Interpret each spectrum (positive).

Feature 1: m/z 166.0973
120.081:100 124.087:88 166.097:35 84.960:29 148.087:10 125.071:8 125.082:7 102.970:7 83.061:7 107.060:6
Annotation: C8H12N3O+; most likely C8H11N3O as [M+H]+. No structure assigned. RT 5.0 min.

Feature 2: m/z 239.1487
89.060:100[C4H9O2+] 133.086:39[C6H13O3+] 73.029:23[C3H5O2+] 195.123:15[C8H19O5+ loss of C2H4O] 239.148:7[C10H23O6+ (precursor)] 177.112:6[C8H17O4+ loss of C2H6O2] 151.097:5[C6H15O4+ loss of C4H8O2] 107.070:5[C4H11O3+]
Annotation: Likely pentaethylene glycol, OCCOCCOCCOCCOCCO (C10H22O6, [M+H]+). Confidence 0.87. RT 5.0 min.
Candidates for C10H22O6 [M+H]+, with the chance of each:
pentaethylene glycol, OCCOCCOCCOCCOCCO 0.87
other 0.13

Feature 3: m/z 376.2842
357.240:100 358.243:52 91.054:38[C7H7+] 81.070:38[C6H9+] 117.070:35[C9H9+] 119.085:32[C9H11+] 143.085:28[C11H11+] 93.070:28[C7H9+] 129.070:28[C10H9+] 95.085:27[C7H11+]
Annotation: C23H38NO3+; most likely C23H34O3 as [M+NH4]+. No structure assigned. Confidence 0.96. RT 5.1 min.

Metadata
Source given for the study: environmental samples
Mass spectrometer: Q Exactive
Study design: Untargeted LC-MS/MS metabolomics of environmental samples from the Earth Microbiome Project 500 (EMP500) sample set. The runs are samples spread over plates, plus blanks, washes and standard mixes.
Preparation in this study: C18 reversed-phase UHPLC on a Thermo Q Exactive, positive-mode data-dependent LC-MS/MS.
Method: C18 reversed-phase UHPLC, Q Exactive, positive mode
Dataset: EMP 500 Metabolomics
